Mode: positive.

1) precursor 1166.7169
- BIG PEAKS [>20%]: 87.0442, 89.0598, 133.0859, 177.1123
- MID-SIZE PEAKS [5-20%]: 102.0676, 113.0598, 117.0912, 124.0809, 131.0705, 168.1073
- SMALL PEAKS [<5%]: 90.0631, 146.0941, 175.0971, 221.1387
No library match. Formula: undetermined. Fragments with one fitting formula: 133.0859 C6H13O3+, 131.0705 C6H11O3+, 117.0912 C6H13O2+, 113.0598 C6H9O2+, 89.0598 C4H9O2+, 87.0442 C4H7O2+.

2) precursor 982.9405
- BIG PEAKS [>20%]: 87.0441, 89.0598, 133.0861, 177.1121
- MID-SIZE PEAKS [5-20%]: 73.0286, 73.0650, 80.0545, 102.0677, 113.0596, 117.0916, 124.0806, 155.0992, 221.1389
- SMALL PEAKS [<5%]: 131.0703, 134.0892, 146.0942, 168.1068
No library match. Formula: undetermined. Fragments with one fitting formula: 133.0861 C6H13O3+, 117.0916 C6H13O2+, 113.0596 C6H9O2+, 89.0598 C4H9O2+, 87.0441 C4H7O2+, 73.0650 C4H9O+, 73.0286 C3H5O2+.

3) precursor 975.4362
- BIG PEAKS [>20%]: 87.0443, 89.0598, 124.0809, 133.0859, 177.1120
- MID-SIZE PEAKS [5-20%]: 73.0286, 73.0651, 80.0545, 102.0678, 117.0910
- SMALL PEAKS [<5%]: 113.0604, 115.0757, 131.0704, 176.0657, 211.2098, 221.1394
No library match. Formula: undetermined. Fragments with one fitting formula: 133.0859 C6H13O3+, 117.0910 C6H13O2+, 89.0598 C4H9O2+, 87.0443 C4H7O2+, 73.0651 C4H9O+, 73.0286 C3H5O2+.

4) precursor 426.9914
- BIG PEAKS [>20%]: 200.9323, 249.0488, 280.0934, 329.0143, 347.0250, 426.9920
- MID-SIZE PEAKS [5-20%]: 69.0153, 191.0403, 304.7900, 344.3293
Composition C9H14N2NaO12P2+; not identified further.

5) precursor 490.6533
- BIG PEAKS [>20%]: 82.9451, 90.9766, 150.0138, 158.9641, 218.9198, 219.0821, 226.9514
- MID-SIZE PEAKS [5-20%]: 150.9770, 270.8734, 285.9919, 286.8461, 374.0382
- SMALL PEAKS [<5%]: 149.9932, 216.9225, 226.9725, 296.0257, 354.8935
Likely inorganic or metal-containing ion.

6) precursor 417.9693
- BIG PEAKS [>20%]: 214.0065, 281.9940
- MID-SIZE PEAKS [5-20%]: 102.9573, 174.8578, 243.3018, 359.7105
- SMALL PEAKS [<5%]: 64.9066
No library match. Ranked ion formulas (unconfirmed): C15H14BrClNO6+ 0.08.

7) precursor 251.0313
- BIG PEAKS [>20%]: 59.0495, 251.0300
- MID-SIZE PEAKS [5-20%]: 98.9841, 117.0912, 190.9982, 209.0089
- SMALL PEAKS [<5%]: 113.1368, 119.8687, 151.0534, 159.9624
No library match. Formula: undetermined. Fragments with one fitting formula: 59.0495 C3H7O+.

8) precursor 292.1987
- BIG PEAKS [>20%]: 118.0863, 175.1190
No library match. Formula: undetermined. Fragments with one fitting formula: 118.0863 C5H12NO2+.

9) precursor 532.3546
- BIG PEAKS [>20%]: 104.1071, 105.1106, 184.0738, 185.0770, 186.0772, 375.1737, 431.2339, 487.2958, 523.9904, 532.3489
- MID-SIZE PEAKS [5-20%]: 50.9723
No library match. Formula: undetermined. Losses from the precursor: C2H7N to 487.2958. Fragments with one fitting formula: 104.1071 C5H14NO+.

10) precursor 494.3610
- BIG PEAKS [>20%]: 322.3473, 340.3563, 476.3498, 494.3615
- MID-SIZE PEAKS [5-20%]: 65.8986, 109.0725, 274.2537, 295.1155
Likely the lipid LPE O-20:1 (C25H52NO6P, [M+H]+).
Peak assignments: 494.3615 = C25H53NO6P+ (precursor) | 476.3498 = C25H51NO5P+ (loss of H2O) | 340.3563 = C22H46NO+ | 322.3473 = C22H44N+

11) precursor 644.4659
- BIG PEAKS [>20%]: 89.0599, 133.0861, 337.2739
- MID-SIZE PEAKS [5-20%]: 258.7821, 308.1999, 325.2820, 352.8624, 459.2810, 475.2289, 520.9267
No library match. Ranked ion formulas (unconfirmed): C35H67NO7P+ 0.66. Top candidate: [M+H]+ of C35H66NO7P. Fragments with one fitting formula: 133.0861 C6H13O3+, 89.0599 C4H9O2+.

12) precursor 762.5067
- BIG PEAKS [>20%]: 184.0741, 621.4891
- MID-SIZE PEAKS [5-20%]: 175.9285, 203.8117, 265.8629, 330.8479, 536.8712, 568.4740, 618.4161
Ion formula probably C43H73NO8P+. Likely class: Glycerophospholipids.
Peak assignments: 621.4891 = C41H65O4+ | 618.4161 = C32H61NO8P+ | 568.4740 = C37H62NO3+ | 184.0741 = C5H15NO4P+

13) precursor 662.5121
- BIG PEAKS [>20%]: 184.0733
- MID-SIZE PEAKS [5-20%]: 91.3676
Likely the lipid PC O-28:1 (C36H72NO7P, [M+H]+).
Peak assignments: 184.0733 = C5H15NO4P+

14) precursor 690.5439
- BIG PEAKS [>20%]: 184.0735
Composition C38H77NO7P+; not identified further.
Peak assignments: 184.0735 = C5H15NO4P+

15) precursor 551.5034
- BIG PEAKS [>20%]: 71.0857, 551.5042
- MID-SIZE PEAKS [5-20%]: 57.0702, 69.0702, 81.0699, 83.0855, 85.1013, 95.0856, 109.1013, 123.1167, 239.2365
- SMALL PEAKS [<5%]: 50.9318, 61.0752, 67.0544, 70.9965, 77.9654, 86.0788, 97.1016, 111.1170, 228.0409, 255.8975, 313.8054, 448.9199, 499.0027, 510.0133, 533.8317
Ion formula probably C35H67O4+.
Peak assignments: 551.5042 = C35H67O4+ (precursor) | 239.2365 = C16H31O+ | 123.1167 = C9H15+ | 111.1170 = C8H15+ | 109.1013 = C8H13+ | 97.1016 = C7H13+ | 95.0856 = C7H11+ | 85.1013 = C6H13+ | 83.0855 = C6H11+ | 81.0699 = C6H9+ | 71.0857 = C5H11+ | 69.0702 = C5H9+ | 67.0544 = C5H7+ | 57.0702 = C4H9+

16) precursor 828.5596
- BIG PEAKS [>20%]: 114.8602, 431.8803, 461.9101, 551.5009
Ion formula probably C41H83NO13P+. Another ion of the same compound would help confirm this. Much of the strong signal is not assigned to this ion.

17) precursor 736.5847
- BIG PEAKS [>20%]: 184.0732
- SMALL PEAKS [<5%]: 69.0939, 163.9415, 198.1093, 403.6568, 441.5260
Ion formula probably C40H83NO8P+.
Peak assignments: 184.0732 = C5H15NO4P+

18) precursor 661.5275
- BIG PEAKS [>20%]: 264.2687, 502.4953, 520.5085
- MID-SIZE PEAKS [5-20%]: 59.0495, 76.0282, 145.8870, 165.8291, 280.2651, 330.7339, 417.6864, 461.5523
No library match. Formula: undetermined. Losses from the precursor: C2H8NO4P to 520.5085. Fragments with one fitting formula: 59.0495 C3H7O+.

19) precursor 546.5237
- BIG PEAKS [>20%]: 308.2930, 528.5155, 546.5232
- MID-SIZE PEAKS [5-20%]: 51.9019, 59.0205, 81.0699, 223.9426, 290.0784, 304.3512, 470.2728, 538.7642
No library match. Ranked ion formulas (unconfirmed): C36H68NO2+ 0.88. If C36H68NO2+: fragments: 528.5155 C36H66NO+, 81.0699 C6H9+.

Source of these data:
Source: Homo sapiens
Mass spectrometer: Thermo Q Exactive Orbitrap
Extract: butanol-methanol (1:1)
Material: LNCaP AI cells
Strain: LNCaP AI
Method: positive polarity, reversed-phase C18
Sample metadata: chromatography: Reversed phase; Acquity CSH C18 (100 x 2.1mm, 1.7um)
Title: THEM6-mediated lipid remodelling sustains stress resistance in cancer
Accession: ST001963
